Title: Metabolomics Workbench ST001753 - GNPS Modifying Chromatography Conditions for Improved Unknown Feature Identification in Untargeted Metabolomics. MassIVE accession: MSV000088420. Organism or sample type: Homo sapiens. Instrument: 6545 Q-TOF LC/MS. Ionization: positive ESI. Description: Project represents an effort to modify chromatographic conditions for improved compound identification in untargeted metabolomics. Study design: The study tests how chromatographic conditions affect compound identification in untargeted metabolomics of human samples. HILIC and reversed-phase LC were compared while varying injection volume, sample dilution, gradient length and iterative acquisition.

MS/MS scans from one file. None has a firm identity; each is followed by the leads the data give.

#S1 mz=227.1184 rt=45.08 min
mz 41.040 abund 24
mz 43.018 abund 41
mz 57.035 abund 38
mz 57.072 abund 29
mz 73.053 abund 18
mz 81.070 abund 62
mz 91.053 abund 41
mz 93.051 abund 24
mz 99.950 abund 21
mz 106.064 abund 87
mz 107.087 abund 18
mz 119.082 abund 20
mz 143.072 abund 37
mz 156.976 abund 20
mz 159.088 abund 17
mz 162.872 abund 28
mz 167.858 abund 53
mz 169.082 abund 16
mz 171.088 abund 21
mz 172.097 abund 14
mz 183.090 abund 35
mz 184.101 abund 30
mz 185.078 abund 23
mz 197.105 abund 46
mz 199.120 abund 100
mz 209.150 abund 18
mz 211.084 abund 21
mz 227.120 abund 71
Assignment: By mass alone: 119.082 C4H11N2O2+, 106.064 C7H8N+, 81.070 C6H9+, 43.018 C2H3O+.

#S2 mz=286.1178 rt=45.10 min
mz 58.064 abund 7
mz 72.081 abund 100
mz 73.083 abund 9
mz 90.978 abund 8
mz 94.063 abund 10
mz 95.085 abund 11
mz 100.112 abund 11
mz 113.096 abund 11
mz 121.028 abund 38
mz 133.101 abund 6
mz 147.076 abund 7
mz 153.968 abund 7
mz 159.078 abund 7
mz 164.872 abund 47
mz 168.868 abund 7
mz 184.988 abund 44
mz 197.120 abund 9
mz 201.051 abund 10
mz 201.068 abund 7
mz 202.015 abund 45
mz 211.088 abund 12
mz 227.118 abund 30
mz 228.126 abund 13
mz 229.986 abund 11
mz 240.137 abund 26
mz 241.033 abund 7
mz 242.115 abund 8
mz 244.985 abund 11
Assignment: By mass alone: 147.076 C5H11N2O3+, 133.101 C10H13+, 113.096 C7H13O+, 95.085 C7H11+.

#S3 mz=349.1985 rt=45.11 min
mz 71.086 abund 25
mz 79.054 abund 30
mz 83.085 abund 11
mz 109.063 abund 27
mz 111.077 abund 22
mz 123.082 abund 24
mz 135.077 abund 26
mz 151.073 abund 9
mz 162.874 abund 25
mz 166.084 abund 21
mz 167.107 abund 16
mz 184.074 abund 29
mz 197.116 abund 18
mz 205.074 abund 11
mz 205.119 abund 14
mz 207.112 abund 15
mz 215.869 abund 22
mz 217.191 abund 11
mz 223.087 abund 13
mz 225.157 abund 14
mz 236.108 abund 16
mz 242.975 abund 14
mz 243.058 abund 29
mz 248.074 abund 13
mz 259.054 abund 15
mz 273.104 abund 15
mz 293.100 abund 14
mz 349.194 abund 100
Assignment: By mass alone: 79.054 C6H7+, 71.086 C5H11+.

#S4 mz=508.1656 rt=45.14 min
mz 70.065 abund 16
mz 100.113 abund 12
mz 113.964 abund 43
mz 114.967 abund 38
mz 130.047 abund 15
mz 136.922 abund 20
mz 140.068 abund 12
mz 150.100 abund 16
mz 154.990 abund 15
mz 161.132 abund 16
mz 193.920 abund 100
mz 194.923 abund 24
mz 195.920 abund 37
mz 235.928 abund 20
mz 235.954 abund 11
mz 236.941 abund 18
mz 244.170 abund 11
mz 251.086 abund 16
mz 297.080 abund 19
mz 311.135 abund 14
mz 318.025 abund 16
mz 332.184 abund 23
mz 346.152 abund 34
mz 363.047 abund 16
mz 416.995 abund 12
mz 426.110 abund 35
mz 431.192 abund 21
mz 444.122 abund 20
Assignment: By mass alone: 161.132 C12H17+, 70.065 C4H8N+. Commonly read as 70.065 (proline immonium), though other structures fit.

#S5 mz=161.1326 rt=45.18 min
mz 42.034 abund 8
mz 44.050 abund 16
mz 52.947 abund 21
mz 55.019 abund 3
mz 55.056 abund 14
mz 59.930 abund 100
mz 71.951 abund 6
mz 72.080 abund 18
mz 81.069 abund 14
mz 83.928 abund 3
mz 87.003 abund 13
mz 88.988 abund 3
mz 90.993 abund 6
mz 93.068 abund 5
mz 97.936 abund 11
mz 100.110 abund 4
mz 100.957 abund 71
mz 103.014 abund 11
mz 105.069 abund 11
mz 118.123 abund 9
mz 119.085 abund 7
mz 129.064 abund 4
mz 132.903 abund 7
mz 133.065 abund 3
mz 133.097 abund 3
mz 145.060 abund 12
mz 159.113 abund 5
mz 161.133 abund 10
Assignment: Ion formula probably C12H17+. This spectrum alone may not be enough to confirm it. Much of the strong signal is not assigned to this ion.

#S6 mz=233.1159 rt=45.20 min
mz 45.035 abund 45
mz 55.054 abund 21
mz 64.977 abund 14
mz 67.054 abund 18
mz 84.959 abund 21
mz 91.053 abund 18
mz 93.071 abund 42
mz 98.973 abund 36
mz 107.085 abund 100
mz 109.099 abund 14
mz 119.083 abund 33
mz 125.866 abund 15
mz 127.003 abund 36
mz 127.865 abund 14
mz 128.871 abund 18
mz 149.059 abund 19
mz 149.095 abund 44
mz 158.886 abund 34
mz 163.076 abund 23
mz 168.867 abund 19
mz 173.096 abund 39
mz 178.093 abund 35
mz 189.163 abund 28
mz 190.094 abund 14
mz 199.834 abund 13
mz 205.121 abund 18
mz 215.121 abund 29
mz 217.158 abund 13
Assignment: Losses from the precursor: CO to 205.121, C2H4O2 to 173.096. By mass alone: 67.054 C5H7+, 55.054 C4H7+.

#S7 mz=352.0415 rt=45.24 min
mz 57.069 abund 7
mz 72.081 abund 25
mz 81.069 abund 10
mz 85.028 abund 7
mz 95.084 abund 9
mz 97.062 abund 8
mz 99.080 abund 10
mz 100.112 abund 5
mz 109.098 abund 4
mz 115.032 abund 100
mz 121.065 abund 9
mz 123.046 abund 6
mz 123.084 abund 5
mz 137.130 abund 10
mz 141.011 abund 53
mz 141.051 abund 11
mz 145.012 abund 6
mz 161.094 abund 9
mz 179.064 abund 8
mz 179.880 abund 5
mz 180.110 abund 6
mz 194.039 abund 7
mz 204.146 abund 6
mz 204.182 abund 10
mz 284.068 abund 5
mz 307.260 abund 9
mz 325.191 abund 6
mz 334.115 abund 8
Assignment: [M+H]+ of C14H13N3O4S2; best candidate, uncertain: Meloxicam, Cc1cnc(NC(=O)C2=C(O)c3ccccc3S(=O)(=O)N2C)s1. Likely class: Benzothiazines. Estimated probability 0.61.
Annotated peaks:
194.039 C8H8N3OS+
179.064 C9H11N2S+
141.011 C5H5N2OS+
121.065 C8H9O+
115.032 C4H7N2S+
85.028 C4H5O2+
81.069 C6H9+
Possible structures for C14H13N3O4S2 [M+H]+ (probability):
Meloxicam, Cc1cnc(NC(=O)C2=C(O)c3ccccc3S(=O)(=O)N2C)s1 0.76
something else 0.24

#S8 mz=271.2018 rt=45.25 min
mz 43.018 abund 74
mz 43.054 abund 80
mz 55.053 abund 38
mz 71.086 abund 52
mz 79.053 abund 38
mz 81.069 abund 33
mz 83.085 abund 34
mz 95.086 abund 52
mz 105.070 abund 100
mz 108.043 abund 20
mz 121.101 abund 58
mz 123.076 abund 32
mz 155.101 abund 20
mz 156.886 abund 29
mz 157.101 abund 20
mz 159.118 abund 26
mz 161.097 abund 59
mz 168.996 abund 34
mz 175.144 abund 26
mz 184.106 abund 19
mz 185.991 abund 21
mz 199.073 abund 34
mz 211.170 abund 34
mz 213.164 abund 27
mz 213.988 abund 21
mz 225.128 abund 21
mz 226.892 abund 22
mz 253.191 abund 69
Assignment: Ion formula probably C14H27N2O3+. Estimated probability 0.58.
Annotated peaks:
253.191 C14H25N2O2+ (H2O lost)
211.170 C13H23O2+ (CH4N2O lost)
175.144 C8H19N2O2+ (C6H8O lost)
161.097 C11H13O+
157.101 C12H13+
123.076 C3H11N2O3+
121.101 C9H13+
108.043 C6H6NO+
105.070 C8H9+
95.086 C7H11+
83.085 C6H11+
81.069 C6H9+
71.086 C5H11+
55.053 C4H7+
43.054 C3H7+
43.018 C2H3O+
Possible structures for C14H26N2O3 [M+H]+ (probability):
6-(2-oxo-5-pentylimidazolidin-4-yl)hexanoic acid, CCCCCC1NC(=O)NC1CCCCCC(=O)O 0.38
something else 0.62

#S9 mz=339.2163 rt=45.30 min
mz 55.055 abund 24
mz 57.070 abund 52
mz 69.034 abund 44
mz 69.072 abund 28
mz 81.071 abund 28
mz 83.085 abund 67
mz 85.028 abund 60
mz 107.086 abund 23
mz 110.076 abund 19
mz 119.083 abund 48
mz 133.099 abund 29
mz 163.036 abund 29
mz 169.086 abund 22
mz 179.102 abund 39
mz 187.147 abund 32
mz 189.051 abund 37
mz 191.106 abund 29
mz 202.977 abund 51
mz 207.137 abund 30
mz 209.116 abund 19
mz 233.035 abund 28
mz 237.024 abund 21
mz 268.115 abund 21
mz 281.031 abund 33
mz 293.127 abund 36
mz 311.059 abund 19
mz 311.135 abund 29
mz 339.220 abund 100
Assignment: By mass alone: 169.086 C9H13O3+, 85.028 C4H5O2+, 83.085 C6H11+, 57.070 C4H9+.

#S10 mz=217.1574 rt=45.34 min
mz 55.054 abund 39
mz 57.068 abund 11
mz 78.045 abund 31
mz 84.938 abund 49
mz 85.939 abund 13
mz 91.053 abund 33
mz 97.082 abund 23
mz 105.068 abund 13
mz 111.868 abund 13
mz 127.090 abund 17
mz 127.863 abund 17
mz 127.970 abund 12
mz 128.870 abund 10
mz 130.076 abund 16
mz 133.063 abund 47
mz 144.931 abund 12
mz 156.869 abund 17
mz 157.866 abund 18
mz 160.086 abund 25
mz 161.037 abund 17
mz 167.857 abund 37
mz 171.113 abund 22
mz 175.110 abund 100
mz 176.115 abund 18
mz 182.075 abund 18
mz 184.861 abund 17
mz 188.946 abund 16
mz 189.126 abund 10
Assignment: Losses from the precursor: C3H6 to 175.110.

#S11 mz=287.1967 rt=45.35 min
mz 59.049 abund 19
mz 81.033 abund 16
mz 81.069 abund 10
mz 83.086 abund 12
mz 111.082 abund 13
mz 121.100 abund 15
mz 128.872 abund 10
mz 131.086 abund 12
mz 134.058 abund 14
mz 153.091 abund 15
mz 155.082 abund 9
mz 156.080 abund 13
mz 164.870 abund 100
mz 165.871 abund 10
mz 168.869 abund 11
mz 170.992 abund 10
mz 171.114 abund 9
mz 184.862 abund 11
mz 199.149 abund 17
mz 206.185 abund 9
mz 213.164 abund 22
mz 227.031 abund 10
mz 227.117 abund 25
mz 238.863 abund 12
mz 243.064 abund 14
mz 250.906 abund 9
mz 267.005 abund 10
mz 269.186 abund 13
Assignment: Losses from the precursor: H2O to 269.186. By mass alone: 153.091 C9H13O2+, 59.049 C3H7O+.

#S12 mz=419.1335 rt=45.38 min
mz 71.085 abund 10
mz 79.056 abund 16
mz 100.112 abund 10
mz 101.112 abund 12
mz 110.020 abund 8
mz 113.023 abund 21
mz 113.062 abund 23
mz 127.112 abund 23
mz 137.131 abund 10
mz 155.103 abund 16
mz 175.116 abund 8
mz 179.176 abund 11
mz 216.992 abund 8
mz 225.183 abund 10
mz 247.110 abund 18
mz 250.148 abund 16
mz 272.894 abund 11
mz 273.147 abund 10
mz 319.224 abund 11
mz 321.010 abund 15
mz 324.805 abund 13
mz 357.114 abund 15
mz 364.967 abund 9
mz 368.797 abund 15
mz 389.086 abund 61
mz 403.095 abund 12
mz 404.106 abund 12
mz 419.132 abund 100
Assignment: Likely formula C21H22O9 ([M+H]+, ion C21H23O9+).

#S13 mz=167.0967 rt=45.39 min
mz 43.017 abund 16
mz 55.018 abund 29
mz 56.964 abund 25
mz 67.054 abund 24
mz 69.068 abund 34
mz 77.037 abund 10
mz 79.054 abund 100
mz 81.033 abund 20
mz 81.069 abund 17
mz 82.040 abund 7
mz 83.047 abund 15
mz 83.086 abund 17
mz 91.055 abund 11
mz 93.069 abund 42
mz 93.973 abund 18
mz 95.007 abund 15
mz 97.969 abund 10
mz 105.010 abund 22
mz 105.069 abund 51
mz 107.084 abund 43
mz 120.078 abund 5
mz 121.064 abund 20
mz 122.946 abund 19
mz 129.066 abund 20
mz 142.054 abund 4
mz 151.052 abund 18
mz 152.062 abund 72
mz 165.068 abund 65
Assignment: No annotation.

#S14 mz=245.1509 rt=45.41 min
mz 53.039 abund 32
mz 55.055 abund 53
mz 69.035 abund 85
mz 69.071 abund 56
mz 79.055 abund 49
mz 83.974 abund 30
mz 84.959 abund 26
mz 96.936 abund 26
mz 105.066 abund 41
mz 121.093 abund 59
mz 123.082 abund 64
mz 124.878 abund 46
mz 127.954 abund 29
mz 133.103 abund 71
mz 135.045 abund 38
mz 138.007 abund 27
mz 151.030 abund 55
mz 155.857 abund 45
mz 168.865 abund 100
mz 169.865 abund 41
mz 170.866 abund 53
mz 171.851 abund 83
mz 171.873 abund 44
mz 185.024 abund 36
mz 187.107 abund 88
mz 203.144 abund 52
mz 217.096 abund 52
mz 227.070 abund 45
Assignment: The ion at 123.082 would be the monomer if this is a proton-bound dimer. By mass alone: 105.066 C3H9N2O2+.

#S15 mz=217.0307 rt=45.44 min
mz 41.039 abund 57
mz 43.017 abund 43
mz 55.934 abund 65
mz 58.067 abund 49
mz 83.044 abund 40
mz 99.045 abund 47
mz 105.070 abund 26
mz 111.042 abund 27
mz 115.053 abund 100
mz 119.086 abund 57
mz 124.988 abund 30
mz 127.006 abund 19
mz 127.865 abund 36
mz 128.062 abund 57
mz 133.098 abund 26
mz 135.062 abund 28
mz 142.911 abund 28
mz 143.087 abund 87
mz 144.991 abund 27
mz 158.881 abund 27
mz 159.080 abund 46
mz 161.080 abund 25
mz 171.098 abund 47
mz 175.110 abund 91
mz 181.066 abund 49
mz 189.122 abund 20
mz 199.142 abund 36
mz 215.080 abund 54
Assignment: By mass alone: 43.017 C2H3O+.

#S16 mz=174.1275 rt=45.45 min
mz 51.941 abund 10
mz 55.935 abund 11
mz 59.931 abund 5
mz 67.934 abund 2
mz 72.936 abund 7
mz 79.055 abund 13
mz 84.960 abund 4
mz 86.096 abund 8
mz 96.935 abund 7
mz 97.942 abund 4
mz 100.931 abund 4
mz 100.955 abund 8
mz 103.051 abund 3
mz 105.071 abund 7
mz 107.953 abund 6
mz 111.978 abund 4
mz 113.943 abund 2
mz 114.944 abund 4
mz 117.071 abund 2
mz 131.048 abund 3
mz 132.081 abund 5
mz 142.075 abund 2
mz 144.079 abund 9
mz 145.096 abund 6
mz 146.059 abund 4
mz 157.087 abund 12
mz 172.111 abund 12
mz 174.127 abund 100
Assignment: The ion is C12H16N+. This scan alone may not settle the call.

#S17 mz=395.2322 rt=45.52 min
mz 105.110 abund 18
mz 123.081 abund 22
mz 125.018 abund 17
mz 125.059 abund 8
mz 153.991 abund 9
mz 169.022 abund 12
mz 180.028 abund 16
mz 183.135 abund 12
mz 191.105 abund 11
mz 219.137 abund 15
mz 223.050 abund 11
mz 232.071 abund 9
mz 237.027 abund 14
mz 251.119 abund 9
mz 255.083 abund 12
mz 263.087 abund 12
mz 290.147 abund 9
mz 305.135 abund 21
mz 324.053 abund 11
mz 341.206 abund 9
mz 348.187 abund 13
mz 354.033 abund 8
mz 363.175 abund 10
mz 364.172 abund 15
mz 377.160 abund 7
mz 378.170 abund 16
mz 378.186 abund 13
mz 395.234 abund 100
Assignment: Unknown.

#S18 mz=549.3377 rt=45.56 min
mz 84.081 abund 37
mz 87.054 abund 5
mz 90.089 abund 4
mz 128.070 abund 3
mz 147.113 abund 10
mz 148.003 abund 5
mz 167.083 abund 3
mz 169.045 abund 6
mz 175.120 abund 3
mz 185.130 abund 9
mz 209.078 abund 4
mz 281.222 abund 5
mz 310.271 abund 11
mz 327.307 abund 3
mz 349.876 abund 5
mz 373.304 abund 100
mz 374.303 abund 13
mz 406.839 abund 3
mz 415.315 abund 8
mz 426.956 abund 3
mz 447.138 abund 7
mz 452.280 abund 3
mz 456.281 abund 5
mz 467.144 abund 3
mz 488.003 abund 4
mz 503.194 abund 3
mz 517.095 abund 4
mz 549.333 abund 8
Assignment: By mass alone: 147.113 C6H15N2O2+, 84.081 C5H10N+. Commonly read as 84.081 (lysine or pipecolate immonium), though other structures fit.

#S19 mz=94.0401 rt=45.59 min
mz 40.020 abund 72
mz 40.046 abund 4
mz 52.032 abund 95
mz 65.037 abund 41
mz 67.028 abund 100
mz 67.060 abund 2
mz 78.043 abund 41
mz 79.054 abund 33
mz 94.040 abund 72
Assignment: Losses from the precursor: HCN to 67.028.
